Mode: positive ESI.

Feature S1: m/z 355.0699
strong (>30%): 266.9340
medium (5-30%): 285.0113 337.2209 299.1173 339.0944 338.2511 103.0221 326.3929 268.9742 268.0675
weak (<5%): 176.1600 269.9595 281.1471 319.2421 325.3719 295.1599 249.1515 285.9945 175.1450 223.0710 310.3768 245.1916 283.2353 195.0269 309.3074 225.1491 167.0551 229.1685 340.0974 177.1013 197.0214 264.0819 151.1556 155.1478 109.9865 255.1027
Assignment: Reads as siloxane background ion. A better scan would help confirm this. Estimated probability 0.93. RT 34.1 min.

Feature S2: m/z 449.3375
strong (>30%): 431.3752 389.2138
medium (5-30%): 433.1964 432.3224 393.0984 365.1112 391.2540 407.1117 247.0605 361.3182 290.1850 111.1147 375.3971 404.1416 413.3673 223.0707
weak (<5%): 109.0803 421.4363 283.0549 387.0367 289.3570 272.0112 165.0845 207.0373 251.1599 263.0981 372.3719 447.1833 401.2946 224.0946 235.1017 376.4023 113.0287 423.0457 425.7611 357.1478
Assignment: Best ion formula, uncertain: C26H45N2O4+. A better scan would help confirm this. Much of the strong signal is not assigned to this ion. RT 34.1 min.

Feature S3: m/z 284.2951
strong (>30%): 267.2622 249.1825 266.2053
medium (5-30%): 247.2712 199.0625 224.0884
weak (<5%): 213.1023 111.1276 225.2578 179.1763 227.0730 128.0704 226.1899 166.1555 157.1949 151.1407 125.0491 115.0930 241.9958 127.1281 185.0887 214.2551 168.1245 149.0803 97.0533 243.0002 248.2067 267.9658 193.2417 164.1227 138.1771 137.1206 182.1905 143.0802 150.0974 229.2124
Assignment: Best ion formula, uncertain: C18H38NO+. Much of the strong signal is not assigned to this ion. RT 34.1 min.

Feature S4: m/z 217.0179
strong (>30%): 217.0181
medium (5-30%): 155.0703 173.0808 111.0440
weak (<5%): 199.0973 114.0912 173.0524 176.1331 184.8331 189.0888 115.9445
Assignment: Small ions: 111.0440 C6H7O2+. Formula: undetermined. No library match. RT 34.1 min.

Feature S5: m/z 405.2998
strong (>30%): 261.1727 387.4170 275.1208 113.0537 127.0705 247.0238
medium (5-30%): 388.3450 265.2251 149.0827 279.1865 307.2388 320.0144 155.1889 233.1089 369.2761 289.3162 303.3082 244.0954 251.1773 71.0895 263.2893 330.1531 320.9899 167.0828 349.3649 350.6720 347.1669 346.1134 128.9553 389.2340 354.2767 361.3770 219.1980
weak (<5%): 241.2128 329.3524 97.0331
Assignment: Best ion formula, uncertain: C25H41O4+. A better scan would help confirm this. Much of the strong signal is not assigned to this ion. RT 34.3 min.

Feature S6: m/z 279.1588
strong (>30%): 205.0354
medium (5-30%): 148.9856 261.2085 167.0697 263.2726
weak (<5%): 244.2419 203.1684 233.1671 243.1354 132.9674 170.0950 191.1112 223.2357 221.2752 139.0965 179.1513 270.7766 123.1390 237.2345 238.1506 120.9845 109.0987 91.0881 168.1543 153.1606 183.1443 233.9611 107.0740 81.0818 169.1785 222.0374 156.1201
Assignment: The ion is C16H23O4+. A better scan would help confirm this. Much of the strong signal is not assigned to this ion. RT 34.3 min.

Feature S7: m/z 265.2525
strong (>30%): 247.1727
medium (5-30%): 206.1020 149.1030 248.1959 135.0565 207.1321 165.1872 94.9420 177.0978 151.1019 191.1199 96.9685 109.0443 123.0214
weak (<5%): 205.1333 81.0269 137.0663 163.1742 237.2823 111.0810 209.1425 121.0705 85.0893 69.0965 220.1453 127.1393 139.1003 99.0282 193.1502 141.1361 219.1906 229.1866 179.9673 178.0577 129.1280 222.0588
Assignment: Best ion formula, uncertain: C18H33O+. Another ion of the same compound would help confirm this. Much of the strong signal is not assigned to this ion. RT 34.4 min.

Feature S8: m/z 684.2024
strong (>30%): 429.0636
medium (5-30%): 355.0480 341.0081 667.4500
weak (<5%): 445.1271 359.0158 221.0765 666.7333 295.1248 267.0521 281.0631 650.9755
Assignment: Reads as siloxane background ion. A better scan would help confirm this. Estimated probability 0.93. RT 34.6 min.

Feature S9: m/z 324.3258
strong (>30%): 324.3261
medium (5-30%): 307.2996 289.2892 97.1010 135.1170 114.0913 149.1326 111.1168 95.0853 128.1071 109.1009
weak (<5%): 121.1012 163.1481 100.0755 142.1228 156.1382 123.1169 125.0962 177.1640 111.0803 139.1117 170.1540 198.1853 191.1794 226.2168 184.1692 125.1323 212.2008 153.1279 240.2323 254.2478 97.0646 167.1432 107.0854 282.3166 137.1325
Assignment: C21H42NO+; most likely C21H41NO as [M+H]+. No structure assigned. Class: Fatty Acyls. Estimated probability 0.94. RT 34.7 min.
Peak assignments: 95.0853 C7H11+; 97.0646 C6H9O+; 97.1010 C7H13+; 100.0755 C5H10NO+; 107.0854 C8H11+; 109.1009 C8H13+; 111.0803 C7H11O+; 111.1168 C8H15+; 114.0913 C6H12NO+; 121.1012 C9H13+; 123.1169 C9H15+; 125.0962 C8H13O+; 125.1323 C9H17+; 128.1071 C7H14NO+; 135.1170 C10H15+; 137.1325 C10H17+; 139.1117 C9H15O+; 142.1228 C8H16NO+; 149.1326 C11H17+; 153.1279 C10H17O+; 156.1382 C9H18NO+; 163.1481 C12H19+; 167.1432 C11H19O+; 170.1540 C10H20NO+; 177.1640 C13H21+; 184.1692 C11H22NO+; 198.1853 C12H24NO+; 212.2008 C13H26NO+; 226.2168 C14H28NO+ (loss of C7H14); 240.2323 C15H30NO+ (loss of C6H12); 254.2478 C16H32NO+ (loss of C5H10); 282.3166 C19H40N+ (loss of C2H2O); 289.2892 C21H37+ (loss of H2O + NH3); 307.2996 C21H39O+ (loss of NH3); 324.3261 C21H42NO+ precursor

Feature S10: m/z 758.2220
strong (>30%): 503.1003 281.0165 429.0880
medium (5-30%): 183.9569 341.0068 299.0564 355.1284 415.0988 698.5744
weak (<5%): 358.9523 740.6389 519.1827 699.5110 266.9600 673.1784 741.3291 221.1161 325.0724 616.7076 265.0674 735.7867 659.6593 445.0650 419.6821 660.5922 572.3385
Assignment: Reads as siloxane background ion. A better scan would help confirm this. Estimated probability 0.93. RT 34.8 min.

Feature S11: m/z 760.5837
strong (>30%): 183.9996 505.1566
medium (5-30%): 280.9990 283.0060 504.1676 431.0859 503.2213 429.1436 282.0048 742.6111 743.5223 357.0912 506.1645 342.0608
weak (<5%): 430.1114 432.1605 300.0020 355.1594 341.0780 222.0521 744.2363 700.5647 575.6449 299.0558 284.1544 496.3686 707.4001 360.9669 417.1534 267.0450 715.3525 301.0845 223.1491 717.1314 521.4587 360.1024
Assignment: Best ion formula, uncertain: C42H83NO8P+. RT 35.0 min.

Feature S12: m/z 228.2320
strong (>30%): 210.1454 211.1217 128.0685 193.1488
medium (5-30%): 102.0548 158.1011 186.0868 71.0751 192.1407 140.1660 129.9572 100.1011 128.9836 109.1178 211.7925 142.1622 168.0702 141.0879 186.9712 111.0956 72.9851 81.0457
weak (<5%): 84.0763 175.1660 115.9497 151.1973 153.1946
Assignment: Best ion formula, uncertain: C14H30NO+. A better scan would help confirm this. RT 35.0 min.

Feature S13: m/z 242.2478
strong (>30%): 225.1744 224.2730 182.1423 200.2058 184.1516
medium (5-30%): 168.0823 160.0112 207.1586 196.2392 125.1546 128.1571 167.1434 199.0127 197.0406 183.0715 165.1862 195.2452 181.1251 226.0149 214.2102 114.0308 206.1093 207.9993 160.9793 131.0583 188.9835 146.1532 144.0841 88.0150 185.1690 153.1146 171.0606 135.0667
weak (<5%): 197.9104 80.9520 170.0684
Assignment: Best ion formula, uncertain: C15H32NO+. RT 35.2 min.

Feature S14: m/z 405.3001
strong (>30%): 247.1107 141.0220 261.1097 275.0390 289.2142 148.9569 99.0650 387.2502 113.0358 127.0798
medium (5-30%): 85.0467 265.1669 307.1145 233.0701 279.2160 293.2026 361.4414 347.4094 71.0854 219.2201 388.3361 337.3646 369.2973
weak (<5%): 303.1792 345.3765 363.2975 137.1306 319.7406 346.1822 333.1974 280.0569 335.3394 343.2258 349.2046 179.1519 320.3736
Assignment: Best ion formula, uncertain: C25H41O4+. A better scan would help confirm this. Much of the strong signal is not assigned to this ion. RT 35.3 min.

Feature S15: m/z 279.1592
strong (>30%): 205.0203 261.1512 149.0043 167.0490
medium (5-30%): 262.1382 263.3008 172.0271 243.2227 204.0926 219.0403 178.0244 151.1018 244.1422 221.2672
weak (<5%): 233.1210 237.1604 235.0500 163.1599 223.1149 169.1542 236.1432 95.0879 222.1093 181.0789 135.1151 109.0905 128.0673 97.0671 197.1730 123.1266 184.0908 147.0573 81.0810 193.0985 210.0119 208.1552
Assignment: Best ion formula, uncertain: C16H23O4+. A better scan would help confirm this. Much of the strong signal is not assigned to this ion. RT 35.4 min.

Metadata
Organism or sample type: Homo sapiens
Instrument: LTQ Orbitrap Velos
This injection: time: 3 hours; method: lipidomics, positive mode; treatment: MERS-CoV expressing RFP infection; material: Calu-3 2B4 cells
Dataset: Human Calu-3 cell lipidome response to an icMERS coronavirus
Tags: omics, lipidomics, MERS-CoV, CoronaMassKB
